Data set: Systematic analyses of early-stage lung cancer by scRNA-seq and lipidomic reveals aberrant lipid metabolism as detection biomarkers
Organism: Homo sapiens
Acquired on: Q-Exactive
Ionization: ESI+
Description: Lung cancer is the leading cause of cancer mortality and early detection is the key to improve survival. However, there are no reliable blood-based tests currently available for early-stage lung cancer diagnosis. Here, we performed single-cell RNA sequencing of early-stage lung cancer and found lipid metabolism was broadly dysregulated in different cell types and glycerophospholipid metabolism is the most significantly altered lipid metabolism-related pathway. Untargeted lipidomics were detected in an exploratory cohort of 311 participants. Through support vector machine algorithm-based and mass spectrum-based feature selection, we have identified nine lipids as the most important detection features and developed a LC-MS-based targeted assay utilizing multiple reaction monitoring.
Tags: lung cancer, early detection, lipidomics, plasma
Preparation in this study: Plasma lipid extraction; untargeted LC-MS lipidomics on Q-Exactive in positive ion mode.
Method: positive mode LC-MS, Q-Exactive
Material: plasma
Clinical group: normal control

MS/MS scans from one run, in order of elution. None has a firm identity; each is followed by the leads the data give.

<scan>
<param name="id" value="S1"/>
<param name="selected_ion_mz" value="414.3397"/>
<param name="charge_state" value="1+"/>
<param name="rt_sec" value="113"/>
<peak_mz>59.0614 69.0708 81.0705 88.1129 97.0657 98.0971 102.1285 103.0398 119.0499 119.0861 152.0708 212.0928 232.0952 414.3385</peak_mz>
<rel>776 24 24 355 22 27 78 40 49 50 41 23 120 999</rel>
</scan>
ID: Small ions: 119.0861 C9H11+, 103.0398 C4H7O3+, 102.1285 C6H16N+, 88.1129 C5H14N+, 59.0614 C2H7N2+.

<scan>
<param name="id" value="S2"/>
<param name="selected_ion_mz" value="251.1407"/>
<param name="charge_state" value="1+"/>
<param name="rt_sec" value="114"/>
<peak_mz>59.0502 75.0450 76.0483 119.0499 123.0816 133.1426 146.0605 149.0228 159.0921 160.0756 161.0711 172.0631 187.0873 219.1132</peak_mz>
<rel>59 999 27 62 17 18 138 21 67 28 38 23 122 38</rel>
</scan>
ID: Best ion formula, uncertain: C13H19N2O3+.
Annotated peaks: 59.0502: C3H7O+; 75.0450: C3H7O2+; 119.0499: C8H7O+; 146.0605: C9H8NO+; 159.0921: C10H11N2+ loss of C3H8O3; 187.0873: C11H11N2O+ loss of C2H8O2

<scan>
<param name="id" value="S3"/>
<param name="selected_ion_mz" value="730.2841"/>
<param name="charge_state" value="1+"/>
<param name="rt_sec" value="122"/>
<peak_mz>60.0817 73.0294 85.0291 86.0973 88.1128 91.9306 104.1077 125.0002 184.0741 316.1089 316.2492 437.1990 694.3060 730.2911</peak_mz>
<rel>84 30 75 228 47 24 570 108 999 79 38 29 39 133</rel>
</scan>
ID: Small ions: 104.1077 C5H14NO+, 86.0973 C5H12N+, 85.0291 C4H5O2+, 60.0817 C3H10N+. Possible markers: 104.1077 (choline).

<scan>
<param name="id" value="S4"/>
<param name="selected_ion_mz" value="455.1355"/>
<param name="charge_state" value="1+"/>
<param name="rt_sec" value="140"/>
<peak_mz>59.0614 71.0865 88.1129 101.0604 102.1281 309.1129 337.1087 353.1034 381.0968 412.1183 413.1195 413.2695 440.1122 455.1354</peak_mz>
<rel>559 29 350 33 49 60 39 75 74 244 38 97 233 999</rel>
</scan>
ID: Small ions: 102.1281 C6H16N+, 88.1129 C5H14N+, 71.0865 C5H11+, 59.0614 C2H7N2+.

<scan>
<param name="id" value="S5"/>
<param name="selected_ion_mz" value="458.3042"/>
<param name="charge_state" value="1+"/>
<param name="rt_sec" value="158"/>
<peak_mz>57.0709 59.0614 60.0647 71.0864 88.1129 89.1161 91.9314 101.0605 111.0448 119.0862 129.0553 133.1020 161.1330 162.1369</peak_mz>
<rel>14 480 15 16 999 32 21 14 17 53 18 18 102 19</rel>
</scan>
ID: Small ions: 119.0862 C9H11+, 88.1129 C5H14N+, 59.0614 C2H7N2+.

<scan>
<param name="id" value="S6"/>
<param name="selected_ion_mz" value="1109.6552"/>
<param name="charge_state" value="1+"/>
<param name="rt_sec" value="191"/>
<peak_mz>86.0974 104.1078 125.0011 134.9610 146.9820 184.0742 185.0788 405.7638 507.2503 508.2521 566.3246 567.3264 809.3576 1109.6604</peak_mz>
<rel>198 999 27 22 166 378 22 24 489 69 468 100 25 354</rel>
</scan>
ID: Best ion formula, uncertain: C56H100N2NaO14P2+. Class: Glycerophospholipids.
Annotated peaks: 86.0974: C5H12N+; 104.1078: C5H14NO+; 1109.6604: precursor

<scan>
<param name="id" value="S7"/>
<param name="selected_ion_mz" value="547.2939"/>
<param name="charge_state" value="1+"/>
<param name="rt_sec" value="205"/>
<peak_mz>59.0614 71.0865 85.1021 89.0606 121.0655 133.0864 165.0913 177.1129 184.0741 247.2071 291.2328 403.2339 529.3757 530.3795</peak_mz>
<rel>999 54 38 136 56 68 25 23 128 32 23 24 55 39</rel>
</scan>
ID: Small ions: 89.0606 C4H9O2+, 71.0865 C5H11+, 59.0614 C2H7N2+.

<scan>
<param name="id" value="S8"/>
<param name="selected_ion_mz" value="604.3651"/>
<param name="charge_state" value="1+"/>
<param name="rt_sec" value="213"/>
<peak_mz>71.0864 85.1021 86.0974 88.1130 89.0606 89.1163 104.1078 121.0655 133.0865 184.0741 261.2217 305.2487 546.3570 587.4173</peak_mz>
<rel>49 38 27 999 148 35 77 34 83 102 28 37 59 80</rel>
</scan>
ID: Small ions: 104.1078 C5H14NO+, 89.0606 C4H9O2+, 88.1130 C5H14N+. Ranked ion formulas (unconfirmed): C37H50NO6+ (score 0.14, explains 86%); C30H55NO9P+ (score 0.11, explains 91%).
